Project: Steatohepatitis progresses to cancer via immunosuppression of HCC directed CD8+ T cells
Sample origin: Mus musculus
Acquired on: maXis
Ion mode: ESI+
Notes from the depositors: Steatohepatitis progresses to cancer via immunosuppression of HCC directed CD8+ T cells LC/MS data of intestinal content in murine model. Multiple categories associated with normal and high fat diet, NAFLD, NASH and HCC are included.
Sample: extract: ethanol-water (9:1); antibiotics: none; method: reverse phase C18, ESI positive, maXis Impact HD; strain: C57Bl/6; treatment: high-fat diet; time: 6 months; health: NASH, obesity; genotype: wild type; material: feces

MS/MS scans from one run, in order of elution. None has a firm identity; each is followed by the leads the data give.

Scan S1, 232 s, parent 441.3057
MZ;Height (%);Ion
86.0975;8;C5H12N+
199.1819;8;
215.1060;4;C14H15O2+
215.1384;100;C10H19N2O3+
216.1407;18;
228.1611;5;
258.0853;5;
277.1138;4;
295.1255;5;
377.0929;9;
387.2579;4;C18H35N4O5+ (C4H6 lost)
395.0976;8;
439.2761;5;
441.3084;22;precursor
Which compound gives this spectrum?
C22H41N4O5+; most likely C22H40N4O5 as [M+H]+. No structure assigned. Likely class: Polypeptides. A better scan would help confirm this. (p = 0.88).
Structure candidates for C22H40N4O5 [M+H]+, most likely first: CCC(C)C(NC(=O)C(N)CC(C)C)C(=O)N1CCCC1C(=O)NC(C(=O)O)C(C)C (in silico) (0.04) | CC(C)CC(N)C(=O)NC(CC(C)C)C(=O)N1CCCC1C(=O)NC(C(=O)O)C(C)C (in silico) (0.04) | CCC(C)C(N)C(=O)NC(C(=O)N1CCCC1C(=O)NC(C(=O)O)C(C)C)C(C)CC (in silico) (0.03) | something else (0.89)

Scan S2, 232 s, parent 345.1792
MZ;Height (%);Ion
105.0704;11;C8H9+
139.0366;12;
159.1122;7;C7H15N2O2+
202.1202;44;C13H16NO+
229.0990;6;C18H13+
230.1155;100;C14H16NO2+
231.1221;22;
238.0577;8;
245.1519;6;C16H21O2+
269.1565;7;
273.1852;7;C18H25O2+ (CN2O2 lost)
284.2284;7;
304.0760;8;
343.3088;7;
Identity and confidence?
Best ion formula, uncertain: C19H25N2O4+. (p = 0.55)

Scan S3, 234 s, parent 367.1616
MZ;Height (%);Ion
99.0813;6;C6H11O+
172.0212;5;
191.0671;5;C9H12NaO3+
196.0321;4;
252.1159;7;
261.0374;5;
270.1088;41;C14H17NNaO3+ (C5H7NO lost)
271.1101;9;
309.0831;7;C15H14N2NaO4+ (C4H10 lost)
334.1255;5;
339.1468;4;
365.1048;11;
365.1496;11;
367.1602;100;precursor
What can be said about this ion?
Best ion formula, uncertain: C19H24N2NaO4+. A better scan would help confirm this. (p = 0.81)

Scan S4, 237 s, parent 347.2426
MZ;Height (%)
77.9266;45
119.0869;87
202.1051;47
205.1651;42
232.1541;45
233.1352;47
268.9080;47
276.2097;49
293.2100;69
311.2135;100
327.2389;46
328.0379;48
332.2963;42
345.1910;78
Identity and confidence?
Best ion formula, uncertain: C18H35O6+. This spectrum alone may not be enough to confirm it.

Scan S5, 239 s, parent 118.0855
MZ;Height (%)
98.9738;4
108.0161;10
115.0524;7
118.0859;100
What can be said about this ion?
Best ion formula, uncertain: C5H12NO2+.

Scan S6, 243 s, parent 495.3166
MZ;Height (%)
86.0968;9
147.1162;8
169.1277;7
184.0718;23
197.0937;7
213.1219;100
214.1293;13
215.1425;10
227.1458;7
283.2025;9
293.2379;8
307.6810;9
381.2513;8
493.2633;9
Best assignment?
By mass alone: 147.1162 C11H15+, 86.0968 C5H12N+.

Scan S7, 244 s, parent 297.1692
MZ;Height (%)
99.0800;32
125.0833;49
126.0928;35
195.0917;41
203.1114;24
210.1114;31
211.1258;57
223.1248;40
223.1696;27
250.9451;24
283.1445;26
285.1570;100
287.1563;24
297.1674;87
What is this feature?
Neutral losses: C2H2O3 to 223.1696.

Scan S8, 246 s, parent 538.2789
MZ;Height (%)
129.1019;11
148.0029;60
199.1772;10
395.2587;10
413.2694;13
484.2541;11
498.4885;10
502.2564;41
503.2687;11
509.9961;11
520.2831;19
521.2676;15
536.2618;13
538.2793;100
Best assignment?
Best ion formula, uncertain: C26H45NNaO7S+. Likely class: Steroids and steroid derivatives. (p = 0.85)
